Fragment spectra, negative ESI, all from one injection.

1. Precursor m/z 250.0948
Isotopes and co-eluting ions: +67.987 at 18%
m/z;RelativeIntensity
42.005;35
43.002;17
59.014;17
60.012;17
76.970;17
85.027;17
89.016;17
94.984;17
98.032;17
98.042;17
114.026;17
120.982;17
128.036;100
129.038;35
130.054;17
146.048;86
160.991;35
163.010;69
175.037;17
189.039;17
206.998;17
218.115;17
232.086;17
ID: Tentatively cordycepin, Nc1ncnc2c1ncn2C1OC(CO)CC1O or a related isomer (C10H13N5O3, [M-H]-). Observed at 2.8 min.

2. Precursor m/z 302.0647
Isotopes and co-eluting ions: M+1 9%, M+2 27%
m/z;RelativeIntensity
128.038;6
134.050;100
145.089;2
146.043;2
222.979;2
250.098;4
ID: [M+Cl]- of C10H13N5O4; best candidate, uncertain: Adenosine, Nc1ncnc2c1ncn2C1OC(CO)C(O)C1O. Observed at 2.8 min.
Chance of each structure for C10H13N5O4 [M+Cl]-: Adenosine, Nc1ncnc2c1ncn2C1OC(CO)C(O)C1O 0.66; none of these 0.34

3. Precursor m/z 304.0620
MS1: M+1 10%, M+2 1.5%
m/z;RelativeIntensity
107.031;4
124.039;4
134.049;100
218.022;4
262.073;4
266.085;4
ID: Tentatively Adenosine, Nc1ncnc2c1ncn2C1OC(CO)C(O)C1O or a related isomer (C10H13N5O4, [M+Cl]-). What was isolated is the M+2 isotope of that ion. Observed at 2.8 min.

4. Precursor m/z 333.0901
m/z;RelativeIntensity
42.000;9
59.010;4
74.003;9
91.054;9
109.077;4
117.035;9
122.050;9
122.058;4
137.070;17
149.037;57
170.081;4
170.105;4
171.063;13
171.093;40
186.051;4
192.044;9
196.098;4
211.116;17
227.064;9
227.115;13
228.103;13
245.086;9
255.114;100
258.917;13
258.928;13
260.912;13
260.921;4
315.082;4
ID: Likely formula C16H18N2O4S ([M-H]-, ion C16H17N2O4S-). This scan alone may not settle the call. Observed at 2.8 min.
Peak formulas, by exact mass: 42.000: CNO-; 91.054: C7H7-; 109.077: C6H9N2-; 117.035: C8H5O-; 149.037: C7H5N2O2-; 170.081: C8H12NO3-; 171.093: C11H11N2-; 196.098: C10H14NO3-; 227.064: C13H11N2S-; 228.103: C14H14NO2-; 255.114: C15H15N2O2- (loss of CH2O2S); 315.082: C16H15N2O3S- (loss of H2O)
Chance of each structure for C16H18N2O4S [M-H]-: benzylpenicillenic acid, CC(C)(S)C(NC=C1N=C(Cc2ccccc2)OC1=O)C(=O)O 0.32; Penicillin G, CC1(C)SC2C(NC(=O)Cc3ccccc3)C(=O)N2C1C(=O)O 0.17; benzylpenillic acid, CC1(C)SC2C(C(=O)O)N=C(Cc3ccccc3)N2C1C(=O)O 0.06; CC1(C)SC(C2N=C(Cc3ccccc3)OC2=O)NC1C(=O)O 0.04; none of these 0.41

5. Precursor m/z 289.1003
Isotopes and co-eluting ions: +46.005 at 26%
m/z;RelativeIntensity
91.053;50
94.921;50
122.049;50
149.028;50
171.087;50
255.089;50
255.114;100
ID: Best ion formula, uncertain: C15H17N2O2S-. This ion alone may not settle the call. Observed at 2.8 min.
Peak formulas, by exact mass: 255.114: C15H15N2O2- (loss of H2S)

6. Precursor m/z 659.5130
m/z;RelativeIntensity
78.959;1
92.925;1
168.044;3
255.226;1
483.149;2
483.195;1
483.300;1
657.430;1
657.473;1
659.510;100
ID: Likely formula C36H73N2O6P ([M-H]-, ion C36H72N2O6P-). Observed at 2.8 min.

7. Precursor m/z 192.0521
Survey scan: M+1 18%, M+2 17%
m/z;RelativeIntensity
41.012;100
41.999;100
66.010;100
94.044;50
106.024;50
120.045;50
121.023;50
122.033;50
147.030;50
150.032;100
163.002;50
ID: Likely formula C7H7N5O2 ([M-H]-, ion C7H6N5O2-). Observed at 2.8 min.

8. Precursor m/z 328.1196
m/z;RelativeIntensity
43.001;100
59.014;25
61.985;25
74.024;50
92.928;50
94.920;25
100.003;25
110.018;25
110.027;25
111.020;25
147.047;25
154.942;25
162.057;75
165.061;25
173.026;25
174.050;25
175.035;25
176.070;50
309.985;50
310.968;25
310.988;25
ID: Small ions: 100.003 C3H2NO3-, 74.024 C2H4NO2-, 59.014 C2H3O2-. Commonly read as 74.024 (glycinate), though other structures fit. No formula scored well. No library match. The spectrum may be mixed. Observed at 2.8 min.

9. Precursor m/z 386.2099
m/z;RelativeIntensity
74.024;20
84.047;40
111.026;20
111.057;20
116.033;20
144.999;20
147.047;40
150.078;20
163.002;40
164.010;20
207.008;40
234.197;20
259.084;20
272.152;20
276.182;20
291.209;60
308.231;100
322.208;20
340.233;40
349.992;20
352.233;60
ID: Best ion formula, uncertain: C18H32N3O4S-. This scan alone may not settle the call. Observed at 2.8 min.

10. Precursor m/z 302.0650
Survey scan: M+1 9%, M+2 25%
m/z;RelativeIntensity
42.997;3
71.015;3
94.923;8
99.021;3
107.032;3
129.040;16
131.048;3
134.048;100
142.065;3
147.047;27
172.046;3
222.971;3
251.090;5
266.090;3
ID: Tentatively Adenosine, Nc1ncnc2c1ncn2C1OC(CO)C(O)C1O or a related isomer (C10H13N5O4, [M+Cl]-). This ion alone may not settle the call. Observed at 2.8 min.

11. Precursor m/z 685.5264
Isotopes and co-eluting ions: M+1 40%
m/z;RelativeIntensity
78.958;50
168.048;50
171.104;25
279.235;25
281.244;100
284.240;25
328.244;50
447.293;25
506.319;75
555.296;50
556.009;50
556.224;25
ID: Best ion formula, uncertain: C38H74N2O6P-. This scan alone may not settle the call. Observed at 2.8 min.

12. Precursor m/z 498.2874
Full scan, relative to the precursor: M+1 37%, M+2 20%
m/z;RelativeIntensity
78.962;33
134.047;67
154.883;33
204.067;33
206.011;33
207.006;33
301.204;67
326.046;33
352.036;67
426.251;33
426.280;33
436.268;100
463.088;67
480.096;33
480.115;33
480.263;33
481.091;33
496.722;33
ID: Best ion formula, uncertain: C26H44NO6S-. This scan alone may not settle the call. Observed at 2.9 min.

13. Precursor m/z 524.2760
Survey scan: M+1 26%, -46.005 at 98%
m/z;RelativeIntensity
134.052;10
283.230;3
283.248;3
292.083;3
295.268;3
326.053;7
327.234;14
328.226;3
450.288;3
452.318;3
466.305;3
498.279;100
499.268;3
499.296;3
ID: Composition C27H43NO7P-; not identified further. Class: Glycerophospholipids. This scan alone may not settle the call. Observed at 2.9 min.
Peak formulas, by exact mass: 327.234: C22H31O2-

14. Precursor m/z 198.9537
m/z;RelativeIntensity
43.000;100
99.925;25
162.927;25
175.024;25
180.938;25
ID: Reads as inorganic or metal-containing ion. This scan alone may not settle the call. Observed at 2.9 min.

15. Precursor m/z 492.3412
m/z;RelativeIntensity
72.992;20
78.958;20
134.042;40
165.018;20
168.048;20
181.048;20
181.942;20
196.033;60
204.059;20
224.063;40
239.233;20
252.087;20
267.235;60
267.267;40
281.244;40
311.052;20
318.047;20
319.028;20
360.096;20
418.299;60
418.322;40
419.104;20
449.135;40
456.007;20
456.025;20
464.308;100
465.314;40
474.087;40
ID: Mass differences fit C2H4 to 464.308. Small ions: 72.992 C2HO3-. No formula scored well. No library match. Observed at 2.9 min.

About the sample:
Organism or sample type: Homo sapiens
Mass spectrometer: ABI Sciex 6600 TripleTOF
Strain: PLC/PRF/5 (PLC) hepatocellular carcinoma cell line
Genotype: wild type
Material: Cultured cells
Sample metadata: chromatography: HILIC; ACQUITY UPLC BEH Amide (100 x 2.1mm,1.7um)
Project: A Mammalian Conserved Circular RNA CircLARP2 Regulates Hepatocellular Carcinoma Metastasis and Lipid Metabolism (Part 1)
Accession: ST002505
